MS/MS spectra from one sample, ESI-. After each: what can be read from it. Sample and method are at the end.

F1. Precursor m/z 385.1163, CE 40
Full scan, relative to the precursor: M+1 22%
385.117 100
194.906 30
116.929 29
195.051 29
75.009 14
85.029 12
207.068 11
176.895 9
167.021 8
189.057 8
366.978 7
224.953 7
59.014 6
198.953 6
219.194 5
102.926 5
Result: Reads as metal adduct ion. tR 8.0 min.

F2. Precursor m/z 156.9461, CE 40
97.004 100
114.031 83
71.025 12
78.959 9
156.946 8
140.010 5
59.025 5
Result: Composition CH3O5P2-; not identified further. Another ion of the same compound would help confirm this. Some main peaks are unassigned, so the spectrum may be mixed. The spectrum may be mixed. tR 8.0 min.

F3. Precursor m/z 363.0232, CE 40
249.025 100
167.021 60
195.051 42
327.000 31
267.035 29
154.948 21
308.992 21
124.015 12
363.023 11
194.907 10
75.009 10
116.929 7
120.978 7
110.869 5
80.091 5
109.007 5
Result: Unknown. The spectrum may be mixed. tR 8.0 min.

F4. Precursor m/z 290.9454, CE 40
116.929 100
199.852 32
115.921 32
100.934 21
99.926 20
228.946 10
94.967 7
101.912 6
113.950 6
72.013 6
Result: Reads as inorganic or metal-containing ion. tR 8.0 min.

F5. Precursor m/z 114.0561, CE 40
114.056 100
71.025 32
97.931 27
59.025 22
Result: Best ion formula, uncertain: C5H8NO2-. The spectrum may be mixed. tR 8.0 min.

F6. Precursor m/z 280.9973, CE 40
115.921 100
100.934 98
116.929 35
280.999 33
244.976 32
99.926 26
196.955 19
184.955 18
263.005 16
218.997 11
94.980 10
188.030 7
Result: Reads as inorganic or metal-containing ion. tR 8.0 min.

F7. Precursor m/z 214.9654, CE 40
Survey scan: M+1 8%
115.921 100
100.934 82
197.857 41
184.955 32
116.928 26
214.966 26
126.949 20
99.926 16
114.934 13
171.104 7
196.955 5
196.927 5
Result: Reads as inorganic or metal-containing ion. tR 8.0 min.

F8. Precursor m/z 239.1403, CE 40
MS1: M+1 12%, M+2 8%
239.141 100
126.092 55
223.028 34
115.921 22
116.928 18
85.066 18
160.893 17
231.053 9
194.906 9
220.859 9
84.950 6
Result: No confident match or formula. tR 8.0 min.

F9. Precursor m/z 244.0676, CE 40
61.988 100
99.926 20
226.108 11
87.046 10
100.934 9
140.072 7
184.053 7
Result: Candidate ion formulas, none certain: C6H14NO9- (45% of fragment height). tR 8.0 min.

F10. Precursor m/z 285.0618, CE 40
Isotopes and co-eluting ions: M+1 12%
249.025 100
109.030 56 C6H5O2-
113.025 42 C5H5O3-
267.034 39
85.029 24 C4H5O2-
59.014 18 C2H3O2-
75.008 16 C2H3O3-
99.009 11 C4H3O3-
205.018 11
108.022 11 C6H4O2-•
223.029 10
285.060 10 precursor
71.014 9 C3H3O2-
94.980 8
200.211 6
175.024 6 C6H7O6-
Result: Ion C12H13O8-, likely [M-H]- of C12H14O8; structure open. Class: Organooxygen compounds. tR 8.0 min.
Ranked candidates for C12H14O8 [M-H]-: Diphenol glucuronide, O=C(O)C1OC(Oc2ccccc2O)C(O)C(O)C1O 0.26; Quinol glucuronide, O=C(O)C1OC(Oc2ccc(O)cc2)C(O)C(O)C1O 0.24; O=C(Oc1ccc(O)cc1)C1OC(O)C(O)C(O)C1O 0.24; O=C(O)C1OC(Oc2cccc(O)c2)C(O)C(O)C1O 0.12; none of these 0.14

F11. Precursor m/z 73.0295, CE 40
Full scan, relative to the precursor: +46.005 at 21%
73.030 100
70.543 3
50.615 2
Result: Composition C3H5O2-; not identified further. May be an in-source fragment. tR 8.0 min.

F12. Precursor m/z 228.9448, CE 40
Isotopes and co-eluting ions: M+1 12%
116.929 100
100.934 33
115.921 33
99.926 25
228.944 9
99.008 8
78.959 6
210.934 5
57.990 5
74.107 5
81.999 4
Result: Reads as inorganic or metal-containing ion. tR 8.0 min.

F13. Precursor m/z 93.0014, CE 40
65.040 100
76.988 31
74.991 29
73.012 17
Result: Best ion formula, uncertain: C2H5O2S-. Another ion of the same compound would help confirm this. The spectrum may be mixed. tR 8.0 min.

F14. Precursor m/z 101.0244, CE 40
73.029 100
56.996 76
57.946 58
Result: Composition C4H5O3-; not identified further. The spectrum may be mixed. tR 8.0 min.

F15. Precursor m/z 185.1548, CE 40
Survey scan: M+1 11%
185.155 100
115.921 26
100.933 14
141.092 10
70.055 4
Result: Best ion formula, uncertain: C11H21O2-. tR 8.1 min.

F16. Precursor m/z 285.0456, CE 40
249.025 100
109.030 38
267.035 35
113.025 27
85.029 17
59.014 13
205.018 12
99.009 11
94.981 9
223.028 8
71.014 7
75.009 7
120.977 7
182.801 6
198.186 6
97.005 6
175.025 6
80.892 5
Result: Candidate ion formulas, none certain: C13H15ClO3P- (65% of fragment height). Mass differences fit H2O to 267.035, 2 H2O to 249.025. tR 8.1 min.

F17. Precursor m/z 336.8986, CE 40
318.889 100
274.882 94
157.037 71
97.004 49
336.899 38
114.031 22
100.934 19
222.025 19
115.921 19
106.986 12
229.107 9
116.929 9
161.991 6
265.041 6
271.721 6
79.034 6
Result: Reads as inorganic or metal-containing ion. The spectrum may be mixed. tR 8.1 min.

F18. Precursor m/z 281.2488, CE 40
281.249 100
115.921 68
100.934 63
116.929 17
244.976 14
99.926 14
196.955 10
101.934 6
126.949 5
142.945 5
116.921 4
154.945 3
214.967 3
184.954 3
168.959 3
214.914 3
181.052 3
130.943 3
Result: Best ion formula, uncertain: C18H33O2-. Some main peaks are unassigned, so the spectrum may be mixed. The spectrum may be mixed. tR 8.1 min.

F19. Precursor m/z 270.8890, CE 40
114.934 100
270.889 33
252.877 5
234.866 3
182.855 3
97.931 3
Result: Reads as inorganic or metal-containing ion. tR 8.1 min.

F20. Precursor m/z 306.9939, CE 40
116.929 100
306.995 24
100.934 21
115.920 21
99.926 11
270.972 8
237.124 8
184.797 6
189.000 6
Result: Reads as inorganic or metal-containing ion. tR 8.1 min.

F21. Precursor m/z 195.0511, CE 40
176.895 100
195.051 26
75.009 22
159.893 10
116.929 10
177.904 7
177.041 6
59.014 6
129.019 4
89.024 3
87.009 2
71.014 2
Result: Best ion formula, uncertain: C6H11O7-. Some main peaks are unassigned, so the spectrum may be mixed. The spectrum may be mixed. tR 8.1 min.

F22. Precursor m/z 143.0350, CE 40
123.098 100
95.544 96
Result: Composition C6H7O4-; not identified further. A better scan would help confirm this. The spectrum may be mixed. tR 8.1 min.

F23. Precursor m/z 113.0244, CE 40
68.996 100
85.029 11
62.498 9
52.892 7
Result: Ion C5H5O3-, likely [M-H]- of C5H6O3; structure open. Some main peaks are unassigned, so the spectrum may be mixed. The spectrum may be mixed. tR 8.1 min.

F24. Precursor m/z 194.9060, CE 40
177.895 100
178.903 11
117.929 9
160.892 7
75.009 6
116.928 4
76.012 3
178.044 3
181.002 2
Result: Reads as inorganic or metal-containing ion. tR 8.1 min.

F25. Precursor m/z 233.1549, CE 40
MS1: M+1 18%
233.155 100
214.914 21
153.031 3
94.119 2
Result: Best ion formula, uncertain: C15H21O2-. tR 8.1 min.

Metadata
Instrument: Thermo Q Exactive HF-X Orbitrap
Method: negative ion data-dependent MS/MS
Run type: pooled QC
This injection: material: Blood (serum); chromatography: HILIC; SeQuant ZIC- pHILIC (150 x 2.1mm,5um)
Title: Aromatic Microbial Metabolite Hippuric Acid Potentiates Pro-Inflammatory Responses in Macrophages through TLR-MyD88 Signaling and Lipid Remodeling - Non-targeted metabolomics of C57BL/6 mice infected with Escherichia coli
